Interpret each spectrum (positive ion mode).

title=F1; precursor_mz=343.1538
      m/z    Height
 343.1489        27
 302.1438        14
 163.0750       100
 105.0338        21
[M+H]+ of C20H22O5; best candidate, uncertain: Di(propylene glycol) dibenzoate, CC(COCC(C)OC(=O)c1ccccc1)OC(=O)c1ccccc1. Class: Benzene and substituted derivatives. Retention time: 0.9 min.
Assigned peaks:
105.0338 = C7H5O+
163.0750 = C10H11O2+
Structure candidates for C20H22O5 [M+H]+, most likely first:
Di(propylene glycol) dibenzoate, CC(COCC(C)OC(=O)c1ccccc1)OC(=O)c1ccccc1 (0.69)
2-(2-benzoyloxypropoxy)propyl benzoate, CC(COC(=O)c1ccccc1)OCC(C)OC(=O)c1ccccc1 (0.09)
3-(3-benzoyloxypropoxy)propyl benzoate, O=C(OCCCOCCCOC(=O)c1ccccc1)c1ccccc1 (0.08)
2-(1-benzoyloxypropan-2-yloxy)propyl benzoate, CC(COC(=O)c1ccccc1)OC(C)COC(=O)c1ccccc1 (0.08)
not listed (0.06)

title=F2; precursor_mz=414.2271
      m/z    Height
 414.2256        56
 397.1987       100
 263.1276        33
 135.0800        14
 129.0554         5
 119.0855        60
C24H32NO5+; most likely C24H28O5 as [M+NH4]+. No structure assigned. Retention time: 1.0 min.
Assigned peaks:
119.0855 = C9H11+
129.0554 = C6H9O3+
135.0800 = C9H11O+
263.1276 = C15H19O4+
397.1987 = C24H29O5+ loss of NH3
414.2256 = C24H32NO5+ (precursor)

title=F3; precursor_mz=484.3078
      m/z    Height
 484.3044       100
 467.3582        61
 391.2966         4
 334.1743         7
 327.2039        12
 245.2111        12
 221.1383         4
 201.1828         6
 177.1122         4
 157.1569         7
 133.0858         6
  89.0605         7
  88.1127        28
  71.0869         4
Low-mass fragments fit 89.0605 C4H9O2+, 88.1127 C5H14N+. Retention time: 1.0 min.

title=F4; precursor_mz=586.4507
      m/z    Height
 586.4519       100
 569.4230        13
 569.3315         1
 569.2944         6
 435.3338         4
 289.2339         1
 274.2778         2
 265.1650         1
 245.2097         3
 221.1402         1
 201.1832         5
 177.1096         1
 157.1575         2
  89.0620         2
Ion formula probably C29H64NO10+. A better scan would help confirm this. Retention time: 1.0 min.

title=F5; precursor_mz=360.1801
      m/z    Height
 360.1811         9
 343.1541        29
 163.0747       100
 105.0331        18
[M+NH4]+ of C20H22O5; a weak lead is Di(propylene glycol) dibenzoate, CC(COCC(C)OC(=O)c1ccccc1)OC(=O)c1ccccc1 or something close to it. Retention time: 1.0 min.
Assigned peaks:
105.0331 = C7H5O+
163.0747 = C10H11O2+
343.1541 = C20H23O5+ loss of NH3
360.1811 = C20H26NO5+ (precursor)
Structure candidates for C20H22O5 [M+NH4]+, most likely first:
Di(propylene glycol) dibenzoate, CC(COCC(C)OC(=O)c1ccccc1)OC(=O)c1ccccc1 (0.40)
3-(3-benzoyloxypropoxy)propyl benzoate, O=C(OCCCOCCCOC(=O)c1ccccc1)c1ccccc1 (0.08)
2-(2-benzoyloxypropoxy)propyl benzoate, CC(COC(=O)c1ccccc1)OCC(C)OC(=O)c1ccccc1 (0.04)
2-(1-benzoyloxypropan-2-yloxy)propyl benzoate, CC(COC(=O)c1ccccc1)OC(C)COC(=O)c1ccccc1 (0.03)
not listed (0.45)

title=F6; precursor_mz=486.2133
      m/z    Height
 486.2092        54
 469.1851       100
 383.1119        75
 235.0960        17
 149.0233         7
C26H32NO8+; most likely C26H28O8 as [M+NH4]+. No structure assigned. Retention time: 1.1 min.
Assigned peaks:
149.0233 = C8H5O3+
235.0960 = C13H15O4+
383.1119 = C21H19O7+
469.1851 = C26H29O8+ loss of NH3
486.2092 = C26H32NO8+ (precursor)
Structure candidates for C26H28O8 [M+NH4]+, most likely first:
CC1(C)COC(=O)c2ccc(cc2)C(=O)OCC(C)(C)COC(=O)c2ccc(cc2)C(=O)OC1 (0.23)
CC1(C)COC(=O)c2cccc(c2)C(=O)OCC(C)(C)COC(=O)c2cccc(c2)C(=O)OC1 (0.20)
CC1(C)COC(=O)c2ccccc2C(=O)OCC(C)(C)COC(=O)c2ccccc2C(=O)OC1 (0.17)
O=C1OCCCCCOC(=O)c2ccc(cc2)C(=O)OCCCCCOC(=O)c2ccc1cc2 (0.04)
not listed (0.36)

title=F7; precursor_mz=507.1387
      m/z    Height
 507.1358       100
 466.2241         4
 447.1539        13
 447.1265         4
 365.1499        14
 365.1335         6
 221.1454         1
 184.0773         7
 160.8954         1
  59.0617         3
Tentative formulas, best first: C17H33O13P2+ (score 0.11, explains 77%). Retention time: 1.1 min.

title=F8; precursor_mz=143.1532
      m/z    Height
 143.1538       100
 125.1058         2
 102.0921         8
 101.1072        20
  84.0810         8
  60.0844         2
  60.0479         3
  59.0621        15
C8H19N2+; most likely C8H18N2 as [M+H]+. No structure assigned. Retention time: 1.1 min.

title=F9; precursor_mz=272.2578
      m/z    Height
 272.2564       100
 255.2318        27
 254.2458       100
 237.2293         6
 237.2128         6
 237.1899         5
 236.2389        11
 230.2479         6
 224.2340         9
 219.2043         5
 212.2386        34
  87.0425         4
Ion formula probably C16H34NO2+. A better scan would help confirm this. Retention time: 1.1 min.

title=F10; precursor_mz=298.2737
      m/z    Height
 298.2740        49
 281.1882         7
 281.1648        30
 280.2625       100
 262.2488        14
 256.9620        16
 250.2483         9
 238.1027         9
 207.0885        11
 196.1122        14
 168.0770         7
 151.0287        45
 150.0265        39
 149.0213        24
Ion formula C18H36NO2+; adduct and structure open. A better scan would help confirm this. Retention time: 1.2 min.

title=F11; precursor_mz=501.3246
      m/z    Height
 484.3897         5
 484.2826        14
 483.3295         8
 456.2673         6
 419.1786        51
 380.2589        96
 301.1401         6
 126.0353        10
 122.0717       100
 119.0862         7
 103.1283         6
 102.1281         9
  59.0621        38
Low-mass fragments fit 119.0862 C9H11+, 102.1281 C6H16N+. Retention time: 1.2 min.

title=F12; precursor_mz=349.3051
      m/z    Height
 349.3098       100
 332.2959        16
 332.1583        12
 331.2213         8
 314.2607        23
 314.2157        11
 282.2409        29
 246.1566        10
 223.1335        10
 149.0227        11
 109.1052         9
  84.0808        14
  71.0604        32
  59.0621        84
Low-mass fragments fit 84.0808 C5H10N+, 71.0604 C3H7N2+. Possible markers: 84.0808 (lysine or pipecolate immonium). Retention time: 1.2 min.

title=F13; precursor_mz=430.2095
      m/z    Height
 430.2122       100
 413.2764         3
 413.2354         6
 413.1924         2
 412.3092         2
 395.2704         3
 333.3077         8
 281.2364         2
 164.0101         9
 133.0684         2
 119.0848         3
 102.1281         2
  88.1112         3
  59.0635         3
Low-mass fragments fit 119.0848 C9H11+, 102.1281 C6H16N+, 88.1112 C5H14N+. Retention time: 1.2 min.

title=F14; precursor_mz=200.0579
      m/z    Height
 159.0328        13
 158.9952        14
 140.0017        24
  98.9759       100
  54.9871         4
Likely calcium adduct ion: CaC7H14NO3+. Retention time: 1.3 min.

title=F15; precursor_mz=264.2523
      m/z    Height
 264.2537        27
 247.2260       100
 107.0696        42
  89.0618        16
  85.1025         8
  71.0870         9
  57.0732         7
Ion formula probably C14H34NO3+. Another ion of the same compound would help confirm this. Retention time: 1.3 min.
Assigned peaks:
107.0696 = C4H11O3+
247.2260 = C14H31O3+ loss of NH3
264.2537 = C14H34NO3+ (precursor)

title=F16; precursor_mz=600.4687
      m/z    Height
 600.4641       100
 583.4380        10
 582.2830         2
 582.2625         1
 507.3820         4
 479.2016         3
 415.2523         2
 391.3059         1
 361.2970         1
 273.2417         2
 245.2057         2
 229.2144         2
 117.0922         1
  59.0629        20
Ion formula probably C30H66NO10+. A better scan would help confirm this. Retention time: 1.3 min.

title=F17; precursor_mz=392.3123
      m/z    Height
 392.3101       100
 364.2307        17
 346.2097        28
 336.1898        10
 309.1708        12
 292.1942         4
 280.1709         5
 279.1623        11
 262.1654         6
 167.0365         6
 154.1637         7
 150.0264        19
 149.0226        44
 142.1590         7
Ion formula probably C22H43NNaO3+. Another ion of the same compound would help confirm this. Retention time: 1.4 min.

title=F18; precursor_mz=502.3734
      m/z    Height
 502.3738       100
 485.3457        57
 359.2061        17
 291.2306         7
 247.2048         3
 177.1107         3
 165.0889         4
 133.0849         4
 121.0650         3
C27H52NO7+; most likely C27H48O7 as [M+NH4]+. No structure assigned. Class: Benzene and substituted derivatives. Retention time: 1.5 min.
Assigned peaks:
121.0650 = C8H9O+
247.2048 = C17H27O+
359.2061 = C18H31O7+
485.3457 = C27H49O7+ loss of NH3
502.3738 = C27H52NO7+ (precursor)
Structure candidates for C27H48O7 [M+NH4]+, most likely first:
CCCCCCC(C)(C)c1ccc(OCCOCCOCCOCCOCCOCCO)cc1 (0.13)
CCCCCCCCCc1ccc(OCCOCCOCCOCCOCCOCCO)cc1 (0.12)
not listed (0.75)

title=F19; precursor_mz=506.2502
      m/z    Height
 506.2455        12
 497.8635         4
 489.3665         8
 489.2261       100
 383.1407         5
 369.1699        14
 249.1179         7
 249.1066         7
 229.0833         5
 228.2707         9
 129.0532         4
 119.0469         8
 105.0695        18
Tentative formulas, best first: C22H40N3O8S+ (score 0.19, explains 68%). Low-mass fragments fit 105.0695 C8H9+. Retention time: 1.5 min.

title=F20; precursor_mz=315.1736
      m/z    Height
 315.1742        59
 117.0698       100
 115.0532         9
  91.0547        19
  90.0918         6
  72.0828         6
Ion formula probably C23H23O+. Retention time: 1.5 min.
Assigned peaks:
91.0547 = C7H7+
115.0532 = C9H7+
117.0698 = C9H9+
315.1742 = C23H23O+ (precursor)

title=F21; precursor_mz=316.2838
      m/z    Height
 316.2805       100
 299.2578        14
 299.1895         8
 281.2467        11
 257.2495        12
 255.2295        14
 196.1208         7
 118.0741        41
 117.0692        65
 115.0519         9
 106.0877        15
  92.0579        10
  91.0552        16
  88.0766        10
Ion formula probably C18H38NO3+. A better scan would help confirm this. Retention time: 1.5 min.

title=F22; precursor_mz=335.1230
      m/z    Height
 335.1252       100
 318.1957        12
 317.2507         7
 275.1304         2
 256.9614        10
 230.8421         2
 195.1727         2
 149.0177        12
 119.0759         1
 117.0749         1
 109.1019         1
Ion formula probably C19H20NaO4+. Another ion of the same compound would help confirm this. Retention time: 1.5 min.

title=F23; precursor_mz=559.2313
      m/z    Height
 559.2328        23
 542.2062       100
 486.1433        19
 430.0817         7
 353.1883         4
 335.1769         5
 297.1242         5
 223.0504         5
Tentative formulas, best first: C32H32N4NaO4+ (score 0.28, explains 100%); C34H31N4O4+ (score 0.14, explains 97%); C28H36ClN4O6+ (score 0.10, explains 100%). Losses from the precursor: NH3 to 542.2062. Retention time: 1.5 min.

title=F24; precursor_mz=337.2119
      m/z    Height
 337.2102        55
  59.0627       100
Ion formula probably C18H29N2O4+. Retention time: 1.5 min.

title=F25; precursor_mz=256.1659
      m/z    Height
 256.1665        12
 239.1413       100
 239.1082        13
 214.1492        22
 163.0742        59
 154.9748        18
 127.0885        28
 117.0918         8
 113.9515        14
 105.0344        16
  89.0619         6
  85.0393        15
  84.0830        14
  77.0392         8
Low-mass fragments fit 117.0918 C6H13O2+, 85.0393 C3H5N2O+, 77.0392 C6H5+. Retention time: 1.6 min.

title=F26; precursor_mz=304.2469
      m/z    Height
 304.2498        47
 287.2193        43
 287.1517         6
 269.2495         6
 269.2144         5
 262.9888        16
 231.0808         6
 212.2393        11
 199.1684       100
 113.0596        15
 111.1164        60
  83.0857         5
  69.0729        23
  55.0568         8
Losses from the precursor: NH3 to 287.2193. Low-mass fragments fit 111.1164 C8H15+. Retention time: 1.6 min.

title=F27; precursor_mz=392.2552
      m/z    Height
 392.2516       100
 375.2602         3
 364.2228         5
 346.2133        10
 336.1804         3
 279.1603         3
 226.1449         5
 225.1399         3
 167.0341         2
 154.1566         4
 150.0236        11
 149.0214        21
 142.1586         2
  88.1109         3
Losses from the precursor: C2H4 to 364.2228, C2H6O to 346.2133. Low-mass fragments fit 142.1586 C9H20N+. Retention time: 1.6 min.

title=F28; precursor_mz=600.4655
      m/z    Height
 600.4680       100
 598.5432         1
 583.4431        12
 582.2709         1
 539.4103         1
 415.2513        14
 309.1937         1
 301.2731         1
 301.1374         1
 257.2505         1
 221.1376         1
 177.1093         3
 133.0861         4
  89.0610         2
Likely Polidocanol, CCCCCCCCCCCCOCCOCCOCCOCCOCCOCCOCCOCCOCCO or a close isomer (C30H62O10, [M+NH4]+). Class: Organooxygen compounds. Retention time: 1.7 min.
Assigned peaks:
133.0861 = C6H13O3+
221.1376 = C10H21O5+
301.2731 = C18H37O3+
415.2513 = C18H39O10+
583.4431 = C30H63O10+ loss of NH3
600.4680 = C30H66NO10+ (precursor)
Structure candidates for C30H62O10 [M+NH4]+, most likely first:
Polidocanol, CCCCCCCCCCCCOCCOCCOCCOCCOCCOCCOCCOCCOCCO (0.82)
not listed (0.18)

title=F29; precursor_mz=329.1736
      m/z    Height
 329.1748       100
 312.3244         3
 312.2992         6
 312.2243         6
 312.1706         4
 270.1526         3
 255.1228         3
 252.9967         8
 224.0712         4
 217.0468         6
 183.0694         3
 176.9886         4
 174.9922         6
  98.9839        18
No annotation. Retention time: 1.7 min.

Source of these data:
Organism or sample type: Homo sapiens
Sample: treatment: oleic acid 200 uM; strain: HuH-7 Lok; genotype: PPP1R3B knockdown (shRNA 2640); method: positive mode QTOF lipidomics; material: cultured hepatoma cells; medium: delipidated serum DMEM; time: 24 h
Study: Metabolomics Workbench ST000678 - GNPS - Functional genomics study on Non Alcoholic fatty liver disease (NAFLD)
